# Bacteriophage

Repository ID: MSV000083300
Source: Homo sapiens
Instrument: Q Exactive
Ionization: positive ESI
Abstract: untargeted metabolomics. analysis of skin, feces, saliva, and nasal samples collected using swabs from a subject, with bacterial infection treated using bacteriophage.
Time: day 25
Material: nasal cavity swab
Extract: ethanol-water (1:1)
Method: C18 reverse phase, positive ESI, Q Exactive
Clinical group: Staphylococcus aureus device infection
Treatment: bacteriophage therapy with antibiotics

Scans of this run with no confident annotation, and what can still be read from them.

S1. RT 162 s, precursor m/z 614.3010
85.028:90[C4H5O2+] 107.049:110[C7H7O+] 121.065:156[C8H9O+] 147.117:66[C11H15+] 167.070:999[C9H11O3+] 181.049:513[C9H9O4+] 187.076:69[C12H11O2+] 217.122:323[C14H17O2+] 221.081:65[C12H13O4+] 233.080:382[C13H13O4+] 235.096:190[C13H15O4+] 235.132:381[C14H19O3+] 253.144:447[C14H21O4+] 263.092:106[C14H15O5+] 271.154:83[C14H23O5+] 289.164:167[C14H25O6+] 399.144:72 417.155:463
Call: Tentatively CC(CC=CCC(C)C(CC(=O)O)OC1OC(COC2OC(C)C(O)C(O)C2O)C(O)C(O)C1O)C(O)CC(=O)O or a related isomer (C26H44O15, [M+NH4]+).
Structure candidates for C26H44O15 [M+NH4]+, most likely first: CC(CC=CCC(C)C(CC(=O)O)OC1OC(COC2OC(C)C(O)C(O)C2O)C(O)C(O)C1O)C(O)CC(=O)O (11%); other (89%)

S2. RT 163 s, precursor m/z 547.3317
73.065:17 87.044:97[C4H7O2+] 89.060:999[C4H9O2+] 107.070:37 117.091:21 131.070:33 133.086:516[C6H13O3+] 175.097:13 177.112:105[C8H17O4+] 205.047:22 221.139:12
Call: Tentatively dodecaethylene glycol, OCCOCCOCCOCCOCCOCCOCCOCCOCCOCCOCCOCCO (C24H50O13, [M+H]+). Class: Organooxygen compounds.
Structure candidates for C24H50O13 [M+H]+, most likely first: dodecaethylene glycol, OCCOCCOCCOCCOCCOCCOCCOCCOCCOCCOCCOCCO (60%); other (40%)

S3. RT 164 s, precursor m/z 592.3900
55.943:40 74.092:49 87.044:116[C4H7O2+] 89.060:999[C4H9O2+] 103.039:146[C4H7O3+] 123.044:97[C7H7O2+] 133.086:671[C6H13O3+] 151.040:57[C8H7O3+] 177.112:173[C8H17O4+] 181.049:133[C9H9O4+] 260.836:53 303.088:67 404.200:53 409.881:60 486.103:56
Call: Likely formula C26H54O13 ([M+NH4]+, ion C26H58NO13+). Class: Organooxygen compounds.
Structure candidates for C26H54O13 [M+NH4]+, most likely first: CCOCCOCCOCCOCCOCCOCCOCCOCCOCCOCCOCCOCCO (30%); OCCOCCOCCOCCOCCOCCCCOCCOCCOCCOCCOCCOCCO (5%); other (65%)

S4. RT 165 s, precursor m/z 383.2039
99.044:18[C5H7O2+] 123.042:45[C5H8NaO2+] 151.070:26 160.076:17 167.069:19[C7H12NaO3+] 181.050:169[C9H9O4+] 182.054:21 251.126:78[C12H20NaO4+ loss of C6H12O3] 265.142:15[C13H22NaO4+ loss of C5H10O3] 267.119:16 283.121:27 283.153:46 301.133:68 325.163:19[C15H26NaO6+ loss of C3H6O] 335.182:15[C17H28NaO5+ loss of CH4O2] 365.155:15 365.195:103 383.204:999[precursor]
Call: Likely formula C18H32O7 ([M+Na]+, ion C18H32NaO7+). This scan alone may not settle the call.

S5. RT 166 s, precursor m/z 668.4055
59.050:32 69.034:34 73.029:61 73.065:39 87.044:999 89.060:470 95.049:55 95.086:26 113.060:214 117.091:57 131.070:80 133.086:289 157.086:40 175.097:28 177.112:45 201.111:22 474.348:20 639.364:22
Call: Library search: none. Formula: undetermined. Low-mass fragments fit 133.086 C6H13O3+, 131.070 C6H11O3+, 117.091 C6H13O2+, 113.060 C6H9O2+, 95.049 C6H7O+, 89.060 C4H9O2+, 87.044 C4H7O2+, 73.029 C3H5O2+.

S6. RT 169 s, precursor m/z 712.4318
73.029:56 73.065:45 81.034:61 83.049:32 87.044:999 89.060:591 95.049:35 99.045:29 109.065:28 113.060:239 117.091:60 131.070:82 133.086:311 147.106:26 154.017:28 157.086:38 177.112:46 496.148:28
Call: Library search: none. Formula: undetermined. Low-mass fragments fit 133.086 C6H13O3+, 131.070 C6H11O3+, 117.091 C6H13O2+, 113.060 C6H9O2+, 89.060 C4H9O2+, 87.044 C4H7O2+, 81.034 C5H5O+, 73.029 C3H5O2+.

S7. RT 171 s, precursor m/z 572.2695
107.049:33 131.049:42[C9H7O+] 151.075:43[C9H11O2+] 161.059:67[C10H9O2+] 163.075:197[C10H11O2+] 167.070:999[C9H11O3+] 177.091:35 179.070:43[C10H11O3+] 181.086:97[C10H13O3+] 187.075:35 193.086:245[C11H13O3+] 219.101:27 233.117:47[C14H17O3+] 237.112:37 323.127:29 355.153:97 387.180:66 405.190:142[C22H29O7+ loss of C5H13NO5]
Call: Tentatively Ssioriside, COc1cc(CC(CO)C(COC2OCC(O)C(O)C2O)Cc2cc(OC)c(O)c(OC)c2)cc(OC)c1O or a related isomer (C27H38O12, [M+NH4]+). Class: Lignan glycosides.
Structure candidates for C27H38O12 [M+NH4]+, most likely first: Ssioriside, COc1cc(CC(CO)C(COC2OCC(O)C(O)C2O)Cc2cc(OC)c(O)c(OC)c2)cc(OC)c1O (69%); other (31%)

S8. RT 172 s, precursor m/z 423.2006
107.049:47[C7H7O+] 131.049:59[C9H7O+] 133.065:38 137.060:24 145.065:23 151.075:34 161.060:76[C10H9O2+] 163.075:171[C10H11O2+] 167.070:999[C9H11O3+] 179.070:28 181.086:56[C10H13O3+] 187.075:28 193.086:206[C11H13O3+] 201.091:24 219.101:21 233.117:31 237.112:24 355.154:22
Call: Tentatively 5,5'-Dimethoxysecoisolariciresinol, COc1cc(CC(CO)C(CO)Cc2cc(OC)c(O)c(OC)c2)cc(OC)c1O (C22H30O8, [M+H]+). Class: Dibenzylbutane lignans.
Structure candidates for C22H30O8 [M+H]+, most likely first: 5,5'-Dimethoxysecoisolariciresinol, COc1cc(CC(CO)C(CO)Cc2cc(OC)c(O)c(OC)c2)cc(OC)c1O (56%); COc1cc(CC(O)C(O)CC(O)CCc2cc(OC)c(O)c(OC)c2)ccc1O (4%); other (40%)

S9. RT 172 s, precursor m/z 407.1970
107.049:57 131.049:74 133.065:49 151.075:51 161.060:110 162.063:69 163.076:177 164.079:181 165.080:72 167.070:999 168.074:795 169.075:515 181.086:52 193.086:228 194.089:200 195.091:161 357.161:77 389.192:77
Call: Ion formula probably C22H29O7+. What was isolated is the M+2 isotope of that ion.

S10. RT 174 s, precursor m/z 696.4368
73.065:24 87.044:152[C4H7O2+] 89.060:999[C4H9O2+ from *CCOCCO] 107.070:23 117.091:21 131.070:43[C6H11O3+] 133.086:558[C6H13O3+ from *CCOCCOCCO] 175.096:25 177.112:130[C8H17O4+ from *CCOCCOCCOCCO] 221.138:15
Call: [M+NH4]+ of C30H62O16, probably HO-PEG15-OH, OCCOCCOCCOCCOCCOCCOCCOCCOCCOCCOCCOCCOCCOCCOCCO. Class: Organooxygen compounds.
Structure candidates for C30H62O16 [M+NH4]+, most likely first: HO-PEG15-OH, OCCOCCOCCOCCOCCOCCOCCOCCOCCOCCOCCOCCOCCOCCOCCO (89%); other (11%)

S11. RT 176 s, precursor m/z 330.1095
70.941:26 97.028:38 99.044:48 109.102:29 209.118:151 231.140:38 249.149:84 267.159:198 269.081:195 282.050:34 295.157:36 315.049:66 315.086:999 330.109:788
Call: Reads as metal adduct ion.

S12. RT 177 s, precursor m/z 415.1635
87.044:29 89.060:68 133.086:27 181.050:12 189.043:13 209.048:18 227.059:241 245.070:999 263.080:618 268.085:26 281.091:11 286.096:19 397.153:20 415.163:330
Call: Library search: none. Formula: undetermined. Low-mass fragments fit 89.060 C4H9O2+.

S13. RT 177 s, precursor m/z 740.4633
59.050:11 73.065:23 79.054:11 87.044:173[C4H7O2+] 89.060:999[C4H9O2+ from *CCOCCO] 95.049:11 107.070:27 117.091:24 131.070:47[C6H11O3+] 133.086:517[C6H13O3+ from *CCOCCOCCO] 175.096:21 177.112:153[C8H17O4+ from *CCOCCOCCOCCO] 221.139:15 283.175:11 447.349:13
Call: [M+NH4]+ of C32H66O17, probably HO-PEG16-OH, OCCOCCOCCOCCOCCOCCOCCOCCOCCOCCOCCOCCOCCOCCOCCOCCO. Class: Organooxygen compounds.
Structure candidates for C32H66O17 [M+NH4]+, most likely first: HO-PEG16-OH, OCCOCCOCCOCCOCCOCCOCCOCCOCCOCCOCCOCCOCCOCCOCCOCCO (84%); other (16%)

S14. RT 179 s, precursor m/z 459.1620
78.014:34 87.044:74[C4H7O2+] 89.060:552[C4H9O2+] 97.939:39 99.044:60[C5H7O2+] 107.049:56[C7H7O+] 133.086:312[C6H13O3+] 137.060:140[C8H9O2+] 151.075:42[C9H11O2+] 177.112:61[C8H17O4+] 217.048:63[C10H10NaO4+] 232.071:999[C11H13NaO4+•] 233.077:50 299.715:38 433.331:47 459.163:696[precursor]
Call: Tentatively COc1cc(C(O)C(CO)Oc2c(OC)cc(C=CCO)cc2OC)cc(OC)c1O (C22H28O9, [M+Na]+).
Structure candidates for C22H28O9 [M+Na]+, most likely first: COc1cc(C(O)C(CO)Oc2c(OC)cc(C=CCO)cc2OC)cc(OC)c1O (52%); other (48%)

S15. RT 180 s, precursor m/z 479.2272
85.028:27 107.049:999[C7H7O+] 121.065:44[C8H9O+] 131.049:64[C9H7O+] 133.065:193[C9H9O+] 145.065:59[C10H9O+] 147.080:111[C10H11O+] 149.060:83[C9H9O2+] 157.065:44[C11H9O+] 159.080:28 161.096:55[C11H13O+] 173.060:91[C11H9O2+] 175.075:26 187.112:211[C13H15O+] 199.076:26 211.112:36 269.102:39 281.154:72[C19H21O2+ loss of C6H14O7]
Call: Tentatively OCC1OC(OC(CCc2ccc(O)cc2)CC(O)CCc2ccc(O)cc2)C(O)C(O)C1O or a related isomer (C25H34O9, [M+H]+).
Structure candidates for C25H34O9 [M+H]+, most likely first: OCC1OC(OC(CCc2ccc(O)cc2)CC(O)CCc2ccc(O)cc2)C(O)C(O)C1O (59%); OCC1OC(OC(CCCCc2ccc(O)c(O)c2)CCc2ccc(O)cc2)C(O)C(O)C1O (5%); other (36%)

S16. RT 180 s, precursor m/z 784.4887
73.065:25 79.054:16 81.034:27 83.049:12 87.044:178[C4H7O2+] 89.060:999[C4H9O2+ from *CCOCCO] 91.054:11 105.070:11 107.070:36 117.091:15 131.070:43[C6H11O3+] 133.086:522[C6H13O3+ from *CCOCCOCCO] 175.096:28 177.112:130[C8H17O4+ from *CCOCCOCCOCCO] 221.139:22 314.036:10
Call: [M+NH4]+ of C34H70O18, probably HO-PEG17-OH, OCCOCCOCCOCCOCCOCCOCCOCCOCCOCCOCCOCCOCCOCCOCCOCCOCCO. Class: Organooxygen compounds.
Structure candidates for C34H70O18 [M+NH4]+, most likely first: HO-PEG17-OH, OCCOCCOCCOCCOCCOCCOCCOCCOCCOCCOCCOCCOCCOCCOCCOCCOCCO (87%); other (13%)

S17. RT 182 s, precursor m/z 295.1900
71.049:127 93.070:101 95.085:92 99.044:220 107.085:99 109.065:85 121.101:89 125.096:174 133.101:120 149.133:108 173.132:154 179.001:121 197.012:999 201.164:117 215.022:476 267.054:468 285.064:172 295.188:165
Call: Likely formula C17H26O4 ([M+H]+, ion C17H27O4+). Some main peaks are unassigned, so the spectrum may be mixed.

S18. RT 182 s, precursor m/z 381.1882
107.049:121[C7H7O+] 123.042:53[C5H8NaO2+] 133.064:43[C9H9O+] 137.096:47[C9H13O+] 149.097:47[C10H13O+] 173.060:79[C11H9O2+] 199.076:46[C13H11O2+ loss of C5H19NaO5] 223.093:52[C10H16NaO4+ loss of C8H14O3] 247.064:101 265.104:45[C12H18NaO5+ loss of C6H12O2] 265.142:51[C13H22NaO4+ loss of C5H8O3] 279.121:55[C13H20NaO5+ loss of C5H10O2] 293.137:43[C14H22NaO5+ loss of C4H8O2] 307.150:149 323.183:74[C16H28NaO5+ loss of C2H2O2] 353.106:43 363.177:124[C18H28NaO6+ loss of H2O] 381.187:999[precursor]
Call: Ion formula probably C18H30NaO7+.

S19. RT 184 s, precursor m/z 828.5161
73.065:40 81.034:107[C5H5O+] 81.070:60[C6H9+] 87.044:210[C4H7O2+] 89.060:999[C4H9O2+] 107.050:46[C7H7O+] 125.059:53[C7H9O2+] 133.086:543[C6H13O3+] 151.039:182[C8H7O3+] 355.703:58 486.958:62 635.718:72
Call: Tentatively OCCOCCOCCOCCOCCOCCOCCOCCOCCOCCOCCOCCOCCOCCOCCOCCOCCOCCO (C36H74O19, [M+NH4]+). Class: Organooxygen compounds.
Structure candidates for C36H74O19 [M+NH4]+, most likely first: OCCOCCOCCOCCOCCOCCOCCOCCOCCOCCOCCOCCOCCOCCOCCOCCOCCOCCO (66%); other (34%)

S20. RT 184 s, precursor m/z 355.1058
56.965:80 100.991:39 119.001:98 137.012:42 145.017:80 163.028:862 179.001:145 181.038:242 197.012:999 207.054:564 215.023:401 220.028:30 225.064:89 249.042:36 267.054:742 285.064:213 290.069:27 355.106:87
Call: Reads as metal adduct ion.

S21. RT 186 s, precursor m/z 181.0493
65.039:74[C5H5+ loss of C4H4O4] 67.055:32[C5H7+ loss of C4H2O4] 82.041:26 85.028:56[C4H5O2+ loss of C5H4O2] 95.049:82[C6H7O+ loss of C3H2O3] 97.065:41[C6H9O+ loss of C3O3] 107.086:21 110.036:42[C6H6O2+•] 111.044:34[C6H7O2+ loss of C3H2O2] 121.101:27 125.060:35[C7H9O2+ loss of C2O2] 135.080:27 138.031:22[C7H6O3+•] 142.026:27[C6H6O4+•] 153.055:22[C8H9O3+ loss of CO] 163.075:201 171.065:197 181.049:999[precursor]
Call: Composition C9H9O4+; not identified further.

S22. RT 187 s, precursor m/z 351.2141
59.050:7[C3H7O+] 85.065:7[C5H9O+] 99.044:8[C5H7O2+] 119.085:7[C9H11+] 123.042:11[C5H8NaO2+] 135.081:8[C9H11O+] 145.100:7[C11H13+] 149.096:7[C10H13O+] 167.068:13[C7H12NaO3+ loss of C11H20O2] 207.101:7 207.135:11[C11H20NaO2+ loss of C7H12O3] 235.094:39[C11H16NaO4+ loss of C7H16O] 293.136:13[C14H22NaO5+ loss of C4H10] 293.172:106[C15H26NaO4+ loss of C3H6O] 315.195:7 333.167:17 333.204:77[C18H30NaO4+ loss of H2O] 351.215:999[precursor]
Call: Ion formula probably C18H32NaO5+.

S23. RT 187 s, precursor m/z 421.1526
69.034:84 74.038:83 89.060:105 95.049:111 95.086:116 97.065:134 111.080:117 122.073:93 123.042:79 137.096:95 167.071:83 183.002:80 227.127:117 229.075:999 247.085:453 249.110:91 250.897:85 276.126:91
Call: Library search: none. Formula: undetermined. Low-mass fragments fit 137.096 C9H13O+, 111.080 C7H11O+, 97.065 C6H9O+, 95.086 C7H11+, 95.049 C6H7O+, 89.060 C4H9O2+, 69.034 C4H5O+.

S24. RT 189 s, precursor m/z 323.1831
95.049:23[C6H7O+] 95.086:23[C7H11+] 99.044:30[C5H7O2+] 99.080:21[C6H11O+] 107.085:30[C8H11+] 109.065:42[C7H9O+] 111.080:105[C7H11O+] 123.041:25[C5H8NaO2+] 125.096:54[C8H13O+ loss of C8H15NaO4] 135.080:28[C9H11O+ loss of C7H17NaO4] 153.091:66[C9H13O2+ loss of C7H15NaO3] 155.107:20[C9H15O2+ loss of C7H13NaO3] 207.099:297[C10H16NaO3+ loss of C6H12O2] 249.110:38[C12H18NaO4+ loss of C4H10O] 265.140:55[C13H22NaO4+ loss of C3H6O] 279.157:62[C14H24NaO4+ loss of C2H4O] 305.174:39 323.183:999[precursor]
Call: Ion formula probably C16H28NaO5+. This ion alone may not settle the call.

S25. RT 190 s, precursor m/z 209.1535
71.049:524[C4H7O+ loss of C9H14O] 93.033:333[C6H5O+ loss of C7H16O] 93.070:442[C7H9+ loss of C6H12O2] 99.044:713[C5H7O2+ loss of C8H14] 99.080:349[C6H11O+ loss of C7H10O] 106.041:370[C7H6O+•] 107.085:356[C8H11+ loss of C5H10O2] 121.065:591[C8H9O+ loss of C5H12O] 123.080:604[C8H11O+ loss of C5H10O] 125.060:341[C7H9O2+ loss of C6H12] 133.101:592[C10H13+ loss of C3H8O2] 149.060:976 151.112:999[C10H15O+ loss of C3H6O] 153.091:472[C9H13O2+ loss of C4H8] 173.132:343[C13H17+ loss of 2 H2O] 177.055:436 191.143:390[C13H19O+ loss of H2O] 209.153:611[precursor]
Call: Likely formula C13H20O2 ([M+H]+, ion C13H21O2+).
Structure candidates for C13H20O2 [M+H]+, most likely first: CC(=O)C=CC12OC1(C)CCCC2(C)C (15%); 3,5,5-trimethyl-4-(3-oxobutyl)cyclohex-2-en-1-one, CC(=O)CCC1C(C)=CC(=O)CC1(C)C (9%); other (76%)
